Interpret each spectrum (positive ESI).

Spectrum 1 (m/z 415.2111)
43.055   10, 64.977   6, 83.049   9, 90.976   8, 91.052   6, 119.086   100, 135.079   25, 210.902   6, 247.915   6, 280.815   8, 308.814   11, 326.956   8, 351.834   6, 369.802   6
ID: Ion C24H31O6+, likely [M+H]+ of C24H30O6; structure open. Estimated probability 0.79.
Ranked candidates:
Dimethyldibenzylidene sorbitol, Cc1ccc(C2OC3COC(c4ccc(C)c(C)c4)OC3C(C(O)CO)O2)cc1C as [M+H]+: 0.15
CCc1ccc(C2OC3COC(c4ccc(CC)cc4)OC3C(C(O)CO)O2)cc1 as [M+H]+: 0.14
Schizandrin, COc1cc2c(c(OC)c1OC)-c1c(cc(OC)c(OC)c1OC)CC(C)(O)C(C)C2 as [M+H-H2O]+: 0.07
Cc1ccc(C2OC3COC(c4ccc(C)cc4C)OC3C(C(O)CO)O2)c(C)c1 as [M+H]+: 0.03
something else: 0.61
Peak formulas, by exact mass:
43.055 C3H7+
83.049 C5H7O+
119.086 C9H11+

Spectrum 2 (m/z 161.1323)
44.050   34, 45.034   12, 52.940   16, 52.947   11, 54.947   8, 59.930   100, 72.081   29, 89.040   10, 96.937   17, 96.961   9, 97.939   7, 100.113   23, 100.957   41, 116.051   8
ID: Best ion formula, uncertain: C12H17+. The call may need more than this one scan. Some main peaks are unassigned, so the spectrum may be mixed.

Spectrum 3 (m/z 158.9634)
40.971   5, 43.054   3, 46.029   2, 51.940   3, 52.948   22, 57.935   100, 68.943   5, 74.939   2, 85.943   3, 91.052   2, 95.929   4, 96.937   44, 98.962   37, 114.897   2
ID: Reads as inorganic or metal-containing ion. Estimated probability 0.80.

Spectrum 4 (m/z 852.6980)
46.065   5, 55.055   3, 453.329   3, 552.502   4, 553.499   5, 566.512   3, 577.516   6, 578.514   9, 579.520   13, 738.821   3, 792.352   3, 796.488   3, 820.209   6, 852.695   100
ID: Fragments with one fitting formula: 55.055 C4H7+, 46.065 C2H8N+. No confident formula. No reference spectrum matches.

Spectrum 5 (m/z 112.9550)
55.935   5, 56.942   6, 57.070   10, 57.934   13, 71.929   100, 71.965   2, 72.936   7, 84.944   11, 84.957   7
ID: Reads as inorganic or metal-containing ion. Estimated probability 0.80.

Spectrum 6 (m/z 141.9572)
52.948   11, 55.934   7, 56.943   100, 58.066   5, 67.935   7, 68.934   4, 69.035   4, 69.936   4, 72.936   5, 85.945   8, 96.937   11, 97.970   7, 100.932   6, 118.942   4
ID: Reads as inorganic or metal-containing ion. Estimated probability 0.80.

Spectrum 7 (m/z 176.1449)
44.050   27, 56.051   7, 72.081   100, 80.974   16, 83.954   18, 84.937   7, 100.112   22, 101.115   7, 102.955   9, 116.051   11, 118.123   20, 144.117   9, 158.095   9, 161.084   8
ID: Fragments with one fitting formula: 100.112 C6H14N+, 72.081 C4H10N+. No confident formula. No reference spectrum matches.

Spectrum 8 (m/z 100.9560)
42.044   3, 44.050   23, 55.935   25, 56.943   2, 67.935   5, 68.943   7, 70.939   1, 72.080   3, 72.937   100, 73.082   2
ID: Reads as inorganic or metal-containing ion. Estimated probability 0.80.

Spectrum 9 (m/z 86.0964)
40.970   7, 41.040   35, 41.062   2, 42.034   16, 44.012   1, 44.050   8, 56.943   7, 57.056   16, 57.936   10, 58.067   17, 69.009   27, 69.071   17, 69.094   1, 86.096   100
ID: Ion C5H12N+, likely [M+H]+ of C5H11N; structure open.

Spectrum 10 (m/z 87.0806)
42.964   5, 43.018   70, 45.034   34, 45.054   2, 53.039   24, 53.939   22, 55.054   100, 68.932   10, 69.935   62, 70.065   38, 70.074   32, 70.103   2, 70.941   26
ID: Precursor loses CH4O to 55.054, C3H6 to 45.034. Fragments with one fitting formula: 55.054 C4H7+, 45.034 C2H5O+. No confident formula. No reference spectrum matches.

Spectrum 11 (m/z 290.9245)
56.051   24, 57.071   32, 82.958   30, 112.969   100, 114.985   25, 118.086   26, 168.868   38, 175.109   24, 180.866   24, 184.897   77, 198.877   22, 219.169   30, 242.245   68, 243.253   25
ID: No confident formula. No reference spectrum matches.

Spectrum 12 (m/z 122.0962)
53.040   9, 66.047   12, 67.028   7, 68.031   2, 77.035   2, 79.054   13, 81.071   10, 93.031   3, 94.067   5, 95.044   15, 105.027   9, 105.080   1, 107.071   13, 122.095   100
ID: Composition C8H12N+; not identified further.

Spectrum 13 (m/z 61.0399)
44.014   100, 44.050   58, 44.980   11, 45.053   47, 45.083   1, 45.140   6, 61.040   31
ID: Best ion formula, uncertain: CH5N2O+.

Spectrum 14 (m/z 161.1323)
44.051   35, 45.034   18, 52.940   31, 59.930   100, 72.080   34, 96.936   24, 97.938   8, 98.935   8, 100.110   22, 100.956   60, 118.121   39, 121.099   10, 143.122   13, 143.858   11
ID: Precursor loses H2O to 143.122. No confident formula. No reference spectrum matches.

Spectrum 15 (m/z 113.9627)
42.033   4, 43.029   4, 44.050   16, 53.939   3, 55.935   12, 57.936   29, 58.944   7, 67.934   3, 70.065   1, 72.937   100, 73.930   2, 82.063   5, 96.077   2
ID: Reads as inorganic or metal-containing ion. Estimated probability 0.80.

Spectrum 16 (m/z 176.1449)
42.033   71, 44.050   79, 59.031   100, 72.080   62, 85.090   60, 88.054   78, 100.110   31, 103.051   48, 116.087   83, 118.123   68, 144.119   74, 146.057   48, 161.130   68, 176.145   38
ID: Precursor loses CH4O to 144.119. Fragments with one fitting formula: 72.080 C4H10N+. No confident formula. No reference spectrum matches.

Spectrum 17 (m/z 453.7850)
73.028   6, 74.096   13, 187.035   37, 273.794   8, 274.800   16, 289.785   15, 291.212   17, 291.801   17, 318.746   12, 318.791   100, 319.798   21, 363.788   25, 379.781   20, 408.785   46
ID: Reads as inorganic or metal-containing ion. Estimated probability 0.80.

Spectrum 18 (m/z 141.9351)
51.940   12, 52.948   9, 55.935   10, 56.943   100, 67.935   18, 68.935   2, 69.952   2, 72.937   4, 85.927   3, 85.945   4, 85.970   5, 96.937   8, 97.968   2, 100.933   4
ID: Reads as inorganic or metal-containing ion. Estimated probability 0.80.

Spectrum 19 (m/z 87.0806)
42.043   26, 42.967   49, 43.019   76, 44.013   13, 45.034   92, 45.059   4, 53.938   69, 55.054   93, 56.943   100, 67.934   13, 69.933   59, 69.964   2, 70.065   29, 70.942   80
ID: Precursor loses CH4O to 55.054, C3H6 to 45.034. Fragments with one fitting formula: 55.054 C4H7+. No confident formula. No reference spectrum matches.

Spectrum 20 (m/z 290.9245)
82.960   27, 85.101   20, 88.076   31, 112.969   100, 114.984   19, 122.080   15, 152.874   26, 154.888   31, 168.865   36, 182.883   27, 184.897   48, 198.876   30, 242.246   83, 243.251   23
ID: Reads as inorganic or metal-containing ion. Estimated probability 0.80.

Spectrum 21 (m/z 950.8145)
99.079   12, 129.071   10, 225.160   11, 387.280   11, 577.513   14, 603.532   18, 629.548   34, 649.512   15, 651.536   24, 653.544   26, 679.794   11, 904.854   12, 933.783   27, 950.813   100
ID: Composition C61H108NO6+; not identified further.

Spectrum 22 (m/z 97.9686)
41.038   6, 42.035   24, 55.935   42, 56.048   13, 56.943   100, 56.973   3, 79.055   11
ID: Reads as inorganic or metal-containing ion. Estimated probability 0.80.

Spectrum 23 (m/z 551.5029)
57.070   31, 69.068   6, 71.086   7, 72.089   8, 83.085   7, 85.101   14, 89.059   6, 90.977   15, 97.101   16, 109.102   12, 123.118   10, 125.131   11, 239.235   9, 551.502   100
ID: Best ion formula, uncertain: C35H67O4+. Likely class: Glycerolipids. Estimated probability 0.86.
Peak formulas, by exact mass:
57.070 C4H9+
71.086 C5H11+
83.085 C6H11+
85.101 C6H13+
97.101 C7H13+
125.131 C9H17+
551.502 C35H67O4+ precursor

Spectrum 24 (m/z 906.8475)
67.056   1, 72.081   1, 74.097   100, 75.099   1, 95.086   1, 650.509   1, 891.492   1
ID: Best ion formula, uncertain: C57H112NO6+. Estimated probability 0.83.

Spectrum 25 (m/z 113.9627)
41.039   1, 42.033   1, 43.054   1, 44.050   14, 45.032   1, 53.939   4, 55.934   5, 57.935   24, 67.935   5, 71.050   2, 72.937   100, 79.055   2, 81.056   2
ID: Reads as inorganic or metal-containing ion. Estimated probability 0.80.

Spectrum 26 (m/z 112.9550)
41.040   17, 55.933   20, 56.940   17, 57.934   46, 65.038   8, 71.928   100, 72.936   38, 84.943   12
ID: Reads as inorganic or metal-containing ion. Estimated probability 0.80.

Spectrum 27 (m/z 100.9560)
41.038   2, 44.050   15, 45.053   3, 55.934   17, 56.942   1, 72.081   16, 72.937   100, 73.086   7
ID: Reads as inorganic or metal-containing ion. Estimated probability 0.80.

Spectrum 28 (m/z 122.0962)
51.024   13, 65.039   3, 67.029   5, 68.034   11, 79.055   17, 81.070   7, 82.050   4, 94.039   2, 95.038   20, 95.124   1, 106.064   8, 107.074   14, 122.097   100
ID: Composition C8H12N+; not identified further.

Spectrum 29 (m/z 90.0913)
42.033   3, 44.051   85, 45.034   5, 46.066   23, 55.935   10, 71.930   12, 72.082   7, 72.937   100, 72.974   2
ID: Best ion formula, uncertain: C4H12NO+. The call may need more than this one scan. Some main peaks are unassigned, so the spectrum may be mixed.

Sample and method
Source: Homo sapiens
Acquired on: 6545 Q-TOF LC/MS
Project: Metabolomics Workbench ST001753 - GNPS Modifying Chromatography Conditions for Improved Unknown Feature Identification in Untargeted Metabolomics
Keywords: GNPS
